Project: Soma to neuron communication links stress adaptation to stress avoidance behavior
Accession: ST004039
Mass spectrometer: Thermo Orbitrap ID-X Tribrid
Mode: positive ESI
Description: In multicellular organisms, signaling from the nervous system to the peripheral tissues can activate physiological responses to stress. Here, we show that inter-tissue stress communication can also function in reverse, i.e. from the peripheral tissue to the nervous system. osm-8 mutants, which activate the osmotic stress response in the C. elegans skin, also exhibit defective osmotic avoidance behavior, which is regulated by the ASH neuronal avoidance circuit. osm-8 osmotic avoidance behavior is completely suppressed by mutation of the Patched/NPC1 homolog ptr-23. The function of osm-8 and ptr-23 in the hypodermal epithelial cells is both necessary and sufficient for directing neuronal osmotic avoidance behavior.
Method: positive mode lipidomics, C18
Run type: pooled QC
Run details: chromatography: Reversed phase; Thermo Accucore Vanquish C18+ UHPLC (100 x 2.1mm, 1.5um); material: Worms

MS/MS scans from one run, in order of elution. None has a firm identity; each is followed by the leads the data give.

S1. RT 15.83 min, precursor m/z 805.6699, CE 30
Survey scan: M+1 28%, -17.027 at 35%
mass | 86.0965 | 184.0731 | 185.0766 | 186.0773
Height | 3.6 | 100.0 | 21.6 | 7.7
Tentative composition C45H92N2O7P+. What was isolated is the M+2 isotope of that ion.

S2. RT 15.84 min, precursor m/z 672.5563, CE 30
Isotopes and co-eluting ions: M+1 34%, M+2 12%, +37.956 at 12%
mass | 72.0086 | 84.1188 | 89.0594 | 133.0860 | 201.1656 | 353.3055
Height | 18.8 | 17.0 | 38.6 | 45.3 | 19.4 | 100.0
Ion formula C42H74NO5+; adduct and structure open. This scan alone may not settle the call.

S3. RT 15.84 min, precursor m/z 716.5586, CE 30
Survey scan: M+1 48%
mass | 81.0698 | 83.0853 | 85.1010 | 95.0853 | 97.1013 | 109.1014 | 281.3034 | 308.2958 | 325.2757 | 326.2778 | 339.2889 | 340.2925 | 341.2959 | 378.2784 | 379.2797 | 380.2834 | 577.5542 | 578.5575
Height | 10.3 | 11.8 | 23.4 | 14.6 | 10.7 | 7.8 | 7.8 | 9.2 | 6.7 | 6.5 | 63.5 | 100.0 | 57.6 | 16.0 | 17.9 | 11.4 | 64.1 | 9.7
Ion formula C40H79NO7P+; adduct and structure open. Class: Glycerophospholipids.
Peaks: 81.0698 C6H9+; 83.0853 C6H11+; 85.1010 C6H13+; 95.0853 C7H11+; 97.1013 C7H13+; 109.1014 C8H13+; 339.2889 C21H39O3+; 378.2784 C26H36NO+; 577.5542 C38H73O3+

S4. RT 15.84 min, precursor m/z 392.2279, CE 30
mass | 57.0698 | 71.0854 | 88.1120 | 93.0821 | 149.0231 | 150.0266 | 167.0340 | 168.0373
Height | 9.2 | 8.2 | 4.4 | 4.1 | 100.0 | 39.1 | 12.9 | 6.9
Tentative composition C18H34NO8+. This spectrum alone may not be enough to confirm it. The spectrum may be mixed.
Peaks: 57.0698 C4H9+; 71.0854 C5H11+; 149.0231 C8H5O3+; 167.0340 C8H7O4+

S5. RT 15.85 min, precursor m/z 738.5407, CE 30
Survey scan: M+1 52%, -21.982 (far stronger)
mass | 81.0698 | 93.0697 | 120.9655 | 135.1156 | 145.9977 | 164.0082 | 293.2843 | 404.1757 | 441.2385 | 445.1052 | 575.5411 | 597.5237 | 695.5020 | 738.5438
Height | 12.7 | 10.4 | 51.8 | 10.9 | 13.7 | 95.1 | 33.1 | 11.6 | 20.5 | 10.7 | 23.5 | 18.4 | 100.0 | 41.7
Ion formula C40H78NNaO7P+; adduct and structure open.

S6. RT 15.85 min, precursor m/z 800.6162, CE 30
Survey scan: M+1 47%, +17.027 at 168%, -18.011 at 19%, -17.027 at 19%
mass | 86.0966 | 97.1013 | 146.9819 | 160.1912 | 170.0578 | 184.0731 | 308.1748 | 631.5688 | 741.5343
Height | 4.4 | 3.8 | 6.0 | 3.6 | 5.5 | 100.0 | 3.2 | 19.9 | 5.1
Tentatively CCCCCC=CCC=CCCCCCCCC(=O)OC(COC(=O)CCCCCCCCCCCCCCCCCCC)COP(=O)(O)OCCN(C)C or a related isomer (C45H86NO8P, [M+H]+). Class: Glycerophospholipids.
Peaks: 86.0966 C5H12N+; 170.0578 C4H13NO4P+; 184.0731 C5H15NO4P+; 631.5688 C44H73NO+•

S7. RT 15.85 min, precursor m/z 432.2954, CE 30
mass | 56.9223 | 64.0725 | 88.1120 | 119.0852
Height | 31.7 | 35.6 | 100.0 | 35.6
Tentative composition C22H42NO7+. This scan alone may not settle the call. The spectrum may be mixed.
Peaks: 88.1120 C5H14N+; 119.0852 C9H11+

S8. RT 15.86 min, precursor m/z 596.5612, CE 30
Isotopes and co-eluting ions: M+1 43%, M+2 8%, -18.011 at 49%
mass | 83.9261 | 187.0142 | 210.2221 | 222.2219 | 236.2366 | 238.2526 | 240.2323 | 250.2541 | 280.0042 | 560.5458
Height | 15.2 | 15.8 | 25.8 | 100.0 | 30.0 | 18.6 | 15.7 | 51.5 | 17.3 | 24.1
A weak lead: Cer 37:1;O3, C37H73NO4, [M+H]+.
Peaks: 210.2221 C14H28N+; 222.2219 C15H28N+; 236.2366 C16H30N+; 238.2526 C16H32N+; 240.2323 C15H30NO+

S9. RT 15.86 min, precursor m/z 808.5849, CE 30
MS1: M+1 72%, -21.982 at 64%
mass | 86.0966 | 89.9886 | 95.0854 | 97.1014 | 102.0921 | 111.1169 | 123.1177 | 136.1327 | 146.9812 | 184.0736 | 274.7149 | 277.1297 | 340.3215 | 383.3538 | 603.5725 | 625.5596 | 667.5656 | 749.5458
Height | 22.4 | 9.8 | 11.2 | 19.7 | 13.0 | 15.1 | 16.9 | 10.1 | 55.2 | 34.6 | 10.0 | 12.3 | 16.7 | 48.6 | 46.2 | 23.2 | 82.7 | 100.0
Tentative composition C44H84NNaO8P+. Another ion of the same compound would help confirm this.
Peaks: 86.0966 C5H12N+; 95.0854 C7H11+; 97.1014 C7H13+; 111.1169 C8H15+; 146.9812 C2H5NaO4P+; 277.1297 C15H19NO4+•; 383.3538 C27H45N+•; 603.5725 C43H73N+•

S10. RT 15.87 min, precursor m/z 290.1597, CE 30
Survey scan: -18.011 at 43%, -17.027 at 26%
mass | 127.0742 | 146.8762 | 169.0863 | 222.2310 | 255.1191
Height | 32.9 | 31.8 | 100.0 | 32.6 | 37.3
Tentative composition C13H24NO6+.
Peaks: 127.0742 C7H11O2+; 169.0863 C9H13O3+

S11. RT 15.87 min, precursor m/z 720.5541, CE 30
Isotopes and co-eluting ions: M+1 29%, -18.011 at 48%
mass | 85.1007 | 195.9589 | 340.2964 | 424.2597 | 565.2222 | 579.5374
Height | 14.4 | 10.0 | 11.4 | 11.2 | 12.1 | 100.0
Ion formula C39H79NO8P+; adduct and structure open. This scan alone may not settle the call.

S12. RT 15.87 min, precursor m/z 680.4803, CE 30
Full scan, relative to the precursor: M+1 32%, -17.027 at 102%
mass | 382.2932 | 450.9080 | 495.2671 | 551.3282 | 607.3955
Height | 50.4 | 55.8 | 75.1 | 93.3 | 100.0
Tentative composition C42H67NO4P+.

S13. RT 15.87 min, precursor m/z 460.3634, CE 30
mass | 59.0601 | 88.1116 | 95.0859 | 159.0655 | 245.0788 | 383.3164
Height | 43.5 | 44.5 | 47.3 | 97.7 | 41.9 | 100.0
Ion formula C25H50NO6+; adduct and structure open. Class: Glycerolipids. The spectrum may be mixed.
Peaks: 95.0859 C7H11+; 159.0655 C7H11O4+

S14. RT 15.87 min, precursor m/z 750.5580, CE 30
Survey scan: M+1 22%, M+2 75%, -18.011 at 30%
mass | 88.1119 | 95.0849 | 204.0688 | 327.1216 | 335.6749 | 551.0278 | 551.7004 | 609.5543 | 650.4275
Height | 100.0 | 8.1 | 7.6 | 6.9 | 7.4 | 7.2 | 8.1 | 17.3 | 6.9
Small ions: 95.0849 C7H11+, 88.1119 C5H14N+. No formula scored well. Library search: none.

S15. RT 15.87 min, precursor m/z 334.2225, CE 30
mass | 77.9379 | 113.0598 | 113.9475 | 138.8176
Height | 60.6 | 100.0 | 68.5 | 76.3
Ion formula C16H32NO6+; adduct and structure open. This scan alone may not settle the call. Some main peaks are unassigned, so the spectrum may be mixed. The spectrum may be mixed.
